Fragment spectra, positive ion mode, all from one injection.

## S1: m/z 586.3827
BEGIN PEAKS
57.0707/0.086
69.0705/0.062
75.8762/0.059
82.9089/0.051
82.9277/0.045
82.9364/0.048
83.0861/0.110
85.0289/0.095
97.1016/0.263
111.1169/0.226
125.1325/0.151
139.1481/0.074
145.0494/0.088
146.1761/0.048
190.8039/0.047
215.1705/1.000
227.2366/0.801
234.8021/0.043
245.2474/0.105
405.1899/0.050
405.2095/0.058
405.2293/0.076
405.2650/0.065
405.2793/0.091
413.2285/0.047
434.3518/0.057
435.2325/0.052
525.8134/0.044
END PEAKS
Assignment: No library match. Formula: undetermined. Fragments with one fitting formula: 139.1481 C10H19+, 125.1325 C9H17+, 111.1169 C8H15+, 97.1016 C7H13+, 85.0289 C4H5O2+, 83.0861 C6H11+, 69.0705 C5H9+, 57.0707 C4H9+. RT = 12.6 min

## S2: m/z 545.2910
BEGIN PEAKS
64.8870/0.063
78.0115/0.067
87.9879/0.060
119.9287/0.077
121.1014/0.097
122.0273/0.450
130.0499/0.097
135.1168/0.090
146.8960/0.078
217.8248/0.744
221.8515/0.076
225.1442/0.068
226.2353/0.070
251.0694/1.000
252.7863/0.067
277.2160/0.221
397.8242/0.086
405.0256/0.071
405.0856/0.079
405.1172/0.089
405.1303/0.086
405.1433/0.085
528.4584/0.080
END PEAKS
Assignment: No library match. Formula: undetermined. Fragments with one fitting formula: 135.1168 C10H15+, 130.0499 C5H8NO3+, 121.1014 C9H13+. RT = 12.6 min

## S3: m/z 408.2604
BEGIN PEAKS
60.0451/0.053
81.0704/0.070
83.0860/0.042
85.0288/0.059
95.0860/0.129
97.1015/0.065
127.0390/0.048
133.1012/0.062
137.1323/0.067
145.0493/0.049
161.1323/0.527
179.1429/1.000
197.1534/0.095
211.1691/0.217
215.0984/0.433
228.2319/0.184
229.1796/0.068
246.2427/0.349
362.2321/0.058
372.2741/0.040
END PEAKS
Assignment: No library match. Formula: undetermined. Fragments with one fitting formula: 161.1323 C12H17+, 137.1323 C10H17+, 133.1012 C10H13+, 97.1015 C7H13+, 95.0860 C7H11+, 85.0288 C4H5O2+, 81.0704 C6H9+, 60.0451 C2H6NO+. RT = 12.6 min

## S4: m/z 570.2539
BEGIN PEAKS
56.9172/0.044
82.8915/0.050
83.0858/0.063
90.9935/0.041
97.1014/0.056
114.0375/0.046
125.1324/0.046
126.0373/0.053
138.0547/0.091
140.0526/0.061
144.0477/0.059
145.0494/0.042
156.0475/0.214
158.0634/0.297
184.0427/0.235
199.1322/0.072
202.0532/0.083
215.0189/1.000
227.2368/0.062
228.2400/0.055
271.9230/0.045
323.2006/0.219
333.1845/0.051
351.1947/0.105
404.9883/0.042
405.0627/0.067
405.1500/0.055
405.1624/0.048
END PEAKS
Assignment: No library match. Formula: undetermined. Fragments with one fitting formula: 97.1014 C7H13+, 83.0858 C6H11+. RT = 12.6 min

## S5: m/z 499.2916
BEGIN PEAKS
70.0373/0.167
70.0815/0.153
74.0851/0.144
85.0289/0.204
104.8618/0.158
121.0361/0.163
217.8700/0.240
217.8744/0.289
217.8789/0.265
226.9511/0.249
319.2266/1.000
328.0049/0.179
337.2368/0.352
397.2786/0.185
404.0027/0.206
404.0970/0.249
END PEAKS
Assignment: Tentative composition C26H43O9+. Some main peaks are unassigned, so the spectrum may be mixed. RT = 12.6 min

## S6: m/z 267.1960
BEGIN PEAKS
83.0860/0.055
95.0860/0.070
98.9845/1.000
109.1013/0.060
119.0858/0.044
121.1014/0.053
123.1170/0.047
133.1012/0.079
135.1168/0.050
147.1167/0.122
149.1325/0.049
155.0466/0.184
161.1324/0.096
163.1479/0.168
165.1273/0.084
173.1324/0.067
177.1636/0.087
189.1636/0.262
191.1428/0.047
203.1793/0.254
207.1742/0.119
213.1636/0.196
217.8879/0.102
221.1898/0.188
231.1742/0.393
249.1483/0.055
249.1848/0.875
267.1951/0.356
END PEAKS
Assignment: Composition C16H27O3+; not identified further. Estimated probability 0.96. RT = 12.6 min.
Peaks:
83.0860 C6H11+
95.0860 C7H11+
109.1013 C8H13+
119.0858 C9H11+
121.1014 C9H13+
123.1170 C9H15+
133.1012 C10H13+
135.1168 C10H15+
147.1167 C11H15+
149.1325 C11H17+
161.1324 C12H17+
163.1479 C12H19+
165.1273 C11H17O+
173.1324 C13H17+ (C3H10O3 lost)
177.1636 C13H21+ (C3H6O3 lost)
189.1636 C14H21+ (C2H6O3 lost)
191.1428 C13H19O+ (C3H8O2 lost)
203.1793 C15H23+ (CH2O2 + H2O lost)
207.1742 C14H23O+ (C2H4O2 lost)
213.1636 C16H21+ (3 H2O lost)
221.1898 C15H25O+ (CH2O2 lost)
231.1742 C16H23O+ (2 H2O lost)
249.1848 C16H25O2+ (H2O lost)
267.1951 C16H27O3+ (precursor)

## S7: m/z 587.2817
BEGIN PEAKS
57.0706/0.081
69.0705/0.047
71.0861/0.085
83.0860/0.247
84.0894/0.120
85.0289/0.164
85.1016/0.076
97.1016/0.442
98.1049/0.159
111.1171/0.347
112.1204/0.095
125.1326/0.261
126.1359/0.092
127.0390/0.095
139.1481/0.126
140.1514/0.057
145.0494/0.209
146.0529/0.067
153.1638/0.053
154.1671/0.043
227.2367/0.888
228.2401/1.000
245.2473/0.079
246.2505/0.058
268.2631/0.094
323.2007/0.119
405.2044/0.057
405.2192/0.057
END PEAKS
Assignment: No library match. Formula: undetermined. Fragments with one fitting formula: 153.1638 C11H21+, 139.1481 C10H19+, 125.1326 C9H17+, 111.1171 C8H15+, 97.1016 C7H13+, 85.1016 C6H13+, 85.0289 C4H5O2+, 83.0860 C6H11+, 71.0861 C5H11+, 57.0706 C4H9+. RT = 12.7 min

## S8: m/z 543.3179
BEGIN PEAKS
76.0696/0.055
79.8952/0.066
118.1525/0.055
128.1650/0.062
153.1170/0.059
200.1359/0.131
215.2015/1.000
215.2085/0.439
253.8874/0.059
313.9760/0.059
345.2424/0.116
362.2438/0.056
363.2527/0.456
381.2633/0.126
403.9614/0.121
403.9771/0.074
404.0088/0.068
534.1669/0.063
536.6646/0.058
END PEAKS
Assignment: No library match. Formula: undetermined. Neutral losses: C6H10O5 to 381.2633, C6H12O6 to 363.2527. RT = 12.7 min

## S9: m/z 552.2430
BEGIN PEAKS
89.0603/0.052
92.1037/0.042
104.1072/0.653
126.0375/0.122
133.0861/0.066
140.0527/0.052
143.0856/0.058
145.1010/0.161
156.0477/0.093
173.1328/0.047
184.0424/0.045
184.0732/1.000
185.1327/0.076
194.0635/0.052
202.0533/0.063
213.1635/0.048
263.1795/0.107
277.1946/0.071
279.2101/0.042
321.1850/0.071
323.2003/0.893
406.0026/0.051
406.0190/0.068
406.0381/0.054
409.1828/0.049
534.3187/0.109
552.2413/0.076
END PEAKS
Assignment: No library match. Formula: undetermined. Fragments with one fitting formula: 145.1010 C11H13+, 143.0856 C11H11+, 133.0861 C6H13O3+, 104.1072 C5H14NO+, 89.0603 C4H9O2+. Possible markers: 104.1072 (choline). RT = 12.7 min

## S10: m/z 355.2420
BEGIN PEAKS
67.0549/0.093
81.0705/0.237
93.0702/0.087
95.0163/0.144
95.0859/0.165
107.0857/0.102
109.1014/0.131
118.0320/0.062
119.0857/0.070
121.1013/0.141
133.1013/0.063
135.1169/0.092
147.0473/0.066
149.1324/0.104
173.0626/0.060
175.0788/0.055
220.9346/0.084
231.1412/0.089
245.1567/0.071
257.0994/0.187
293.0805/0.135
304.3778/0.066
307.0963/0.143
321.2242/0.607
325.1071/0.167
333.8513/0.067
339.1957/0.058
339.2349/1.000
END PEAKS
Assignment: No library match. Formula: undetermined. Fragments with one fitting formula: 149.1324 C11H17+, 135.1169 C10H15+, 133.1013 C10H13+, 121.1013 C9H13+, 119.0857 C9H11+, 109.1014 C8H13+, 107.0857 C8H11+, 95.0859 C7H11+, 93.0702 C7H9+, 81.0705 C6H9+, 67.0549 C5H7+. RT = 12.8 min

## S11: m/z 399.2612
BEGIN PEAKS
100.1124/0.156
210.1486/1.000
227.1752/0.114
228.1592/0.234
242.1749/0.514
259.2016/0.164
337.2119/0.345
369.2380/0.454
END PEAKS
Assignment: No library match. Tentative formulas, best first: C19H35N4O5+, score 0.24. Fragments with one fitting formula: 100.1124 C6H14N+. RT = 12.8 min

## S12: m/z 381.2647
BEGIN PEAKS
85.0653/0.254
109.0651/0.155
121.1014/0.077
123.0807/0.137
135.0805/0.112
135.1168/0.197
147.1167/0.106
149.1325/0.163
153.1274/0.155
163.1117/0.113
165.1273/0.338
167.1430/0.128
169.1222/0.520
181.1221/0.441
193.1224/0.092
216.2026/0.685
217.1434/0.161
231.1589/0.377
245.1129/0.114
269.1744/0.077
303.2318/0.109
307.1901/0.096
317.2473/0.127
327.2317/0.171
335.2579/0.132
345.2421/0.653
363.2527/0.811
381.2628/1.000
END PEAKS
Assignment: Tentative composition C22H37O5+. Estimated probability 0.84. RT = 12.8 min.
Peaks:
85.0653 C5H9O+
109.0651 C7H9O+
121.1014 C9H13+
123.0807 C8H11O+
135.0805 C9H11O+
135.1168 C10H15+
147.1167 C11H15+
149.1325 C11H17+
153.1274 C10H17O+
163.1117 C11H15O+
165.1273 C11H17O+
167.1430 C11H19O+
169.1222 C10H17O2+
181.1221 C11H17O2+
193.1224 C12H17O2+
217.1434 C11H21O4+
231.1589 C12H23O4+
269.1744 C15H25O4+
303.2318 C20H31O2+ (C2H6O3 lost)
307.1901 C18H27O4+ (C4H10O lost)
317.2473 C21H33O2+ (CH2O2 + H2O lost)
327.2317 C22H31O2+ (3 H2O lost)
335.2579 C21H35O3+ (CH2O2 lost)
345.2421 C22H33O3+ (2 H2O lost)
363.2527 C22H35O4+ (H2O lost)
381.2628 C22H37O5+ (precursor)

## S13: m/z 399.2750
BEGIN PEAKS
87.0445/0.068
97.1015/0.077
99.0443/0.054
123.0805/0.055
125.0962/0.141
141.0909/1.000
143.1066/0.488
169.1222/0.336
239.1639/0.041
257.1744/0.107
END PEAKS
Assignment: Tentative composition C22H39O6+. Estimated probability 0.61. RT = 12.9 min.
Peaks:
87.0445 C4H7O2+
97.1015 C7H13+
99.0443 C5H7O2+
123.0805 C8H11O+
125.0962 C8H13O+
141.0909 C8H13O2+
143.1066 C8H15O2+
169.1222 C10H17O2+
239.1639 C14H23O3+
257.1744 C14H25O4+

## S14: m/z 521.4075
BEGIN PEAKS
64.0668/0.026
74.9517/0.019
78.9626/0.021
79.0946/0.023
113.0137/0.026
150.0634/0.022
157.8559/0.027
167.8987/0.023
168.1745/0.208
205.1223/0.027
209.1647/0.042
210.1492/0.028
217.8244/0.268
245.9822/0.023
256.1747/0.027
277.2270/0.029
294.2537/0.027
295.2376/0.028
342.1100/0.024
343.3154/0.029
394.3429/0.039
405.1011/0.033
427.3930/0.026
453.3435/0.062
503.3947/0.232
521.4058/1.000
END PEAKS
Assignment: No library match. Formula: undetermined. Neutral losses: C5H8 to 453.3435. Fragments with one fitting formula: 168.1745 C11H22N+. RT = 12.9 min

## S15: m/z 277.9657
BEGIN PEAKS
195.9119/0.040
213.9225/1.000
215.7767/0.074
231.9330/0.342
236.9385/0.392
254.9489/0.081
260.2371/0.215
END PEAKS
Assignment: Likely inorganic or metal-containing ion. Estimated probability 0.80. RT = 12.9 min

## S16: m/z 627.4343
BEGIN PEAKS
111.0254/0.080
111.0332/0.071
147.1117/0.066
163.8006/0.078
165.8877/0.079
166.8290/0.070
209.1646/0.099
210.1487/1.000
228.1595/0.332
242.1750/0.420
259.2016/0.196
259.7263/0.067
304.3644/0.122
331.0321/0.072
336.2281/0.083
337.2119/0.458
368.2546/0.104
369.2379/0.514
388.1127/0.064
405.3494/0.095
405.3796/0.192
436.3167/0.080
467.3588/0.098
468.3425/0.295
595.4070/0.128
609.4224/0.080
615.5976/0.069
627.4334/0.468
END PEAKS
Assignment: Tentative composition C32H59N4O8+. Estimated probability 0.60. RT = 12.9 min.
Peaks:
209.1646 C12H21N2O+
210.1487 C12H20NO2+
228.1595 C12H22NO3+
242.1750 C13H24NO3+
259.2016 C13H27N2O3+
336.2281 C18H30N3O3+
337.2119 C18H29N2O4+
368.2546 C19H34N3O4+
369.2379 C19H33N2O5+
405.3494 C25H45N2O2+
405.3796 C21H49N4O3+
436.3167 C24H42N3O4+
468.3425 C25H46N3O5+
595.4070 C31H55N4O7+ (CH4O lost)
609.4224 C32H57N4O7+ (H2O lost)
627.4334 C32H59N4O8+ (precursor)

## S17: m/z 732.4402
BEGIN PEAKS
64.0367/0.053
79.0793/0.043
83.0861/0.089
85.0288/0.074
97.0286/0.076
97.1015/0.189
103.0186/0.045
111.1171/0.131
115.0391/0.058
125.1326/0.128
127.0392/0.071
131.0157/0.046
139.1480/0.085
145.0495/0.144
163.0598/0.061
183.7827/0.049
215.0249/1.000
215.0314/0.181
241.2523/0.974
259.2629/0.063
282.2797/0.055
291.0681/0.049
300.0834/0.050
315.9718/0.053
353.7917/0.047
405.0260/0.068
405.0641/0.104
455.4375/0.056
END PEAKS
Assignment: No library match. Formula: undetermined. Fragments with one fitting formula: 139.1480 C10H19+, 127.0392 C6H7O3+, 125.1326 C9H17+, 115.0391 C5H7O3+, 111.1171 C8H15+, 97.1015 C7H13+, 97.0286 C5H5O2+, 85.0288 C4H5O2+, 83.0861 C6H11+. RT = 12.9 min

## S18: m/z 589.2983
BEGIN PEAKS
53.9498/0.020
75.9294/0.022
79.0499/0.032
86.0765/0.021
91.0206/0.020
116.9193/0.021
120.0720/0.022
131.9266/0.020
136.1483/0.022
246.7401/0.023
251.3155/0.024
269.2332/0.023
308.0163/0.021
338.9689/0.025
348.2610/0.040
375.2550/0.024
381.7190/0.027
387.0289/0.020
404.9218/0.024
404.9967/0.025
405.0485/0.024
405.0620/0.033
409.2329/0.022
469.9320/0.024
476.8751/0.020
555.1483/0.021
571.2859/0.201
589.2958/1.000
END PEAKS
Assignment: Tentative composition C30H46NaO10+. RT = 12.9 min

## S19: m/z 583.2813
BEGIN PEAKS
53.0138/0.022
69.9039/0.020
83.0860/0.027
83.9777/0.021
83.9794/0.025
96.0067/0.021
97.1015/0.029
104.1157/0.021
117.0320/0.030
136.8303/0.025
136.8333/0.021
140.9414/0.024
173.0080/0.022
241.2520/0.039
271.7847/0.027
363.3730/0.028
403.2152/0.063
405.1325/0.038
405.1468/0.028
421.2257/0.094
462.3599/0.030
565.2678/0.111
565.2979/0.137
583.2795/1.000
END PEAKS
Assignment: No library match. Formula: undetermined. Fragments with one fitting formula: 97.1015 C7H13+, 83.0860 C6H11+, 53.0138 C2HN2+. RT = 12.9 min

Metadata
Sample origin: Euploea core
Instrument: Q Exactive
Study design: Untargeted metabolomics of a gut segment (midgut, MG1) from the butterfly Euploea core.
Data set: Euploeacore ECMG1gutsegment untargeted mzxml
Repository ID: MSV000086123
